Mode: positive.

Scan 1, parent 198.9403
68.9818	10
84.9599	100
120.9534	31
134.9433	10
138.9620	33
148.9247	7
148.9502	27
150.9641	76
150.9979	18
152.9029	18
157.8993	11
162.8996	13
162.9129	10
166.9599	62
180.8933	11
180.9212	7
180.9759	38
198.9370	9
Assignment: Reads as inorganic or metal-containing ion. (p = 0.80). It comes off at 1165 s.

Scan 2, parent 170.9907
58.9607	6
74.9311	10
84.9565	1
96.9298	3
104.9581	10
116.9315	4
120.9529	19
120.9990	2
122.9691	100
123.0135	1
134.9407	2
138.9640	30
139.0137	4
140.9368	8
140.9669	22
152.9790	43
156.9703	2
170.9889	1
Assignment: Reads as inorganic or metal-containing ion. (p = 0.80). It comes off at 1196 s.

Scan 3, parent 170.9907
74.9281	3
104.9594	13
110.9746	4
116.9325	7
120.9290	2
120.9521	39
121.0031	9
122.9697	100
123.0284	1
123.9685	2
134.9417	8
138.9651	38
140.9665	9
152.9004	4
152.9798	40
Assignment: Reads as inorganic or metal-containing ion. (p = 0.80). It comes off at 1166 s.

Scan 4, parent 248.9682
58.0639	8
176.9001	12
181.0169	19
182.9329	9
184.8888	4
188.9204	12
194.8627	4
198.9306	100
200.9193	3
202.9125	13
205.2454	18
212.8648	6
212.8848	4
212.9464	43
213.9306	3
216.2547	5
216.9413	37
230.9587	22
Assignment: Reads as inorganic or metal-containing ion. (p = 0.80). It comes off at 1191 s.

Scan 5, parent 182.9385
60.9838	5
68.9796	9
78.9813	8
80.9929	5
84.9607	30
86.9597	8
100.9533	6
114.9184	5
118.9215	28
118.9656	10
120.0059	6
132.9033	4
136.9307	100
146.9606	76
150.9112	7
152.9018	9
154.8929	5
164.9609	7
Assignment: Reads as inorganic or metal-containing ion. (p = 0.80). It comes off at 1187 s.

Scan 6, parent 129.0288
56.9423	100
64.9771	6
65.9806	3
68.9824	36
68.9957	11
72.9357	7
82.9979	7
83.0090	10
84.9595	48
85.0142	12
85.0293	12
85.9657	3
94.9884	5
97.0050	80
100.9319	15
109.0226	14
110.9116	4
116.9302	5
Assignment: Reads as inorganic or metal-containing ion. A better scan would help confirm this. (p = 0.78). It comes off at 1181 s.

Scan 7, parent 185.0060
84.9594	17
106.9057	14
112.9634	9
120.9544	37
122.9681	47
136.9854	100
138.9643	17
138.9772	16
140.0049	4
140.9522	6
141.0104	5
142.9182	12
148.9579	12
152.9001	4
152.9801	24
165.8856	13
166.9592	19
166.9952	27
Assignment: Reads as inorganic or metal-containing ion. (p = 0.80). It comes off at 1191 s.

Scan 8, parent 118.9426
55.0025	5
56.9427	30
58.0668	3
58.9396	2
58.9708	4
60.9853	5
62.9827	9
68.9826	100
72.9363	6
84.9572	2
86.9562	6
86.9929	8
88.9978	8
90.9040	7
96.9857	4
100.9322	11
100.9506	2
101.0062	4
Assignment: Reads as inorganic or metal-containing ion. (p = 0.80). It comes off at 1168 s.

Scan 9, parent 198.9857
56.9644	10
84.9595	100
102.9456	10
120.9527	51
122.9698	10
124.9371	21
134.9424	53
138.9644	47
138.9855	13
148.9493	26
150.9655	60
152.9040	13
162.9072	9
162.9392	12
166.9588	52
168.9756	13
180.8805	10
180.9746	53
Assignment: Reads as inorganic or metal-containing ion. (p = 0.80). It comes off at 1165 s.

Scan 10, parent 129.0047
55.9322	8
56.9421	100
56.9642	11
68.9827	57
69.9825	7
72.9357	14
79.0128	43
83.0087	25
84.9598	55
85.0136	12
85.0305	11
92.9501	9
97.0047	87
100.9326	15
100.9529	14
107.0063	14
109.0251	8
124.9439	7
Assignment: Reads as inorganic or metal-containing ion. (p = 0.80). It comes off at 1185 s.

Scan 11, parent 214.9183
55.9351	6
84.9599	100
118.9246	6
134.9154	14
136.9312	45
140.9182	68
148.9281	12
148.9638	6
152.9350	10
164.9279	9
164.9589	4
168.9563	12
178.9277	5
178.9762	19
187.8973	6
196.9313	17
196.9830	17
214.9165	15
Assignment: Reads as inorganic or metal-containing ion. (p = 0.80). It comes off at 1169 s.

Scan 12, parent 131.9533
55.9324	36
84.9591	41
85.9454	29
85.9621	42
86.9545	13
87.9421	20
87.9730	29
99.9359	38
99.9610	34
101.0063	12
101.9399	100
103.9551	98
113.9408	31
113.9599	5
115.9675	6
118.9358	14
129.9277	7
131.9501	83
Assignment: Reads as inorganic or metal-containing ion. (p = 0.80). It comes off at 1171 s.

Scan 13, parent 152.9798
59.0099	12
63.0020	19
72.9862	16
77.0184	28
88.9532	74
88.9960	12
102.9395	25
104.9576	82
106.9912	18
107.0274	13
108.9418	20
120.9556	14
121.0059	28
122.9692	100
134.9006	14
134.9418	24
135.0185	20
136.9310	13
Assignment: Reads as inorganic or metal-containing ion. A better scan would help confirm this. (p = 0.78). It comes off at 1185 s.

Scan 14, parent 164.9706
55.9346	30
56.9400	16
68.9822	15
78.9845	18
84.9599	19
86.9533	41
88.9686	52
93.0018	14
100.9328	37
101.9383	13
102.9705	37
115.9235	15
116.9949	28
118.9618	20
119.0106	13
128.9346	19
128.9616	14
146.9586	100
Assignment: Reads as inorganic or metal-containing ion. (p = 0.80). It comes off at 1173 s.

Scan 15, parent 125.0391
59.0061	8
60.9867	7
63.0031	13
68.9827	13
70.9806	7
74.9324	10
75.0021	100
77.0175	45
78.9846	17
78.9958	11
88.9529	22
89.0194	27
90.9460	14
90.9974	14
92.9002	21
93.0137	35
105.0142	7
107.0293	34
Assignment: Reads as aluminium adduct ion (AlC2H10O4+). (p = 0.68). It comes off at 1194 s.

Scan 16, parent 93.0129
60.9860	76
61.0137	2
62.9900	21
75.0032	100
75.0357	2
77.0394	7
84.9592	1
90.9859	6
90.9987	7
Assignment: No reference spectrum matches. No confident formula. Precursor loses H2O to 75.0032, CH4O to 60.9860. It comes off at 1189 s.

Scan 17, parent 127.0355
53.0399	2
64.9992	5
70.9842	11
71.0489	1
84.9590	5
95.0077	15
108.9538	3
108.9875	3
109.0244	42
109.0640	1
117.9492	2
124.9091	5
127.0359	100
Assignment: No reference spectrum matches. No confident formula. Precursor loses H2O to 109.0244. It comes off at 1182 s.

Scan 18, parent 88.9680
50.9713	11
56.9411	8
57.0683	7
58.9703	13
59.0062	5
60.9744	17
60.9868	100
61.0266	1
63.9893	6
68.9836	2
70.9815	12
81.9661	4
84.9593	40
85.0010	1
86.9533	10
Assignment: Reads as inorganic or metal-containing ion. (p = 0.80). It comes off at 1181 s.

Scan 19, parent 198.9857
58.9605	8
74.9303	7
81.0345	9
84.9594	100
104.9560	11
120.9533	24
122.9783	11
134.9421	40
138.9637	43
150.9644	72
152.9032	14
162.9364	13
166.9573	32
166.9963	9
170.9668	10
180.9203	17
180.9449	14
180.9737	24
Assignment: Reads as inorganic or metal-containing ion. (p = 0.80). It comes off at 1196 s.

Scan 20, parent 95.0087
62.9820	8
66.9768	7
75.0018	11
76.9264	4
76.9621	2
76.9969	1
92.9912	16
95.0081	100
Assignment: Reads as inorganic or metal-containing ion. A better scan would help confirm this. (p = 0.73). It comes off at 1179 s.

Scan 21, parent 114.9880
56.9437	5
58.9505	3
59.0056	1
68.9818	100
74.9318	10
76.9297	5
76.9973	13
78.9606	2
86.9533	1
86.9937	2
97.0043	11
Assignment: Reads as inorganic or metal-containing ion. (p = 0.80). It comes off at 1196 s.

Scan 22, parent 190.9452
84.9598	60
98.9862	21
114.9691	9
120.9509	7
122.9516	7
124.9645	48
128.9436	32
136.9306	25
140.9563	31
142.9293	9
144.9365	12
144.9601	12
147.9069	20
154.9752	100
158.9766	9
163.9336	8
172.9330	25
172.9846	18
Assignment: Reads as inorganic or metal-containing ion. (p = 0.80). It comes off at 1183 s.

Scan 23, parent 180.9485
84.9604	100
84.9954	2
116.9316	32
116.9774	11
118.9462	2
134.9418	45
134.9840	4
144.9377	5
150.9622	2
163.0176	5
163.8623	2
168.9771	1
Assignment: Reads as inorganic or metal-containing ion. (p = 0.80). It comes off at 1173 s.

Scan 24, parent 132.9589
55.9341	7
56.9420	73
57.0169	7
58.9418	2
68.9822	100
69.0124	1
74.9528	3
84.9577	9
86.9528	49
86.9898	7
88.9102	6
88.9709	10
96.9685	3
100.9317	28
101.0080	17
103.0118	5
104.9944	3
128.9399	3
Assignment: Reads as inorganic or metal-containing ion. (p = 0.80). It comes off at 1169 s.

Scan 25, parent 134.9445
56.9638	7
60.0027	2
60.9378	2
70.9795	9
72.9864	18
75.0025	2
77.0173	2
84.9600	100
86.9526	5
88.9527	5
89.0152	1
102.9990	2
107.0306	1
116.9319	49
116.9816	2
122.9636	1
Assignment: Reads as inorganic or metal-containing ion. (p = 0.80). It comes off at 1168 s.

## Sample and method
MS platform: 6545 Q-TOF LC/MS
Run type: pooled QC
Project: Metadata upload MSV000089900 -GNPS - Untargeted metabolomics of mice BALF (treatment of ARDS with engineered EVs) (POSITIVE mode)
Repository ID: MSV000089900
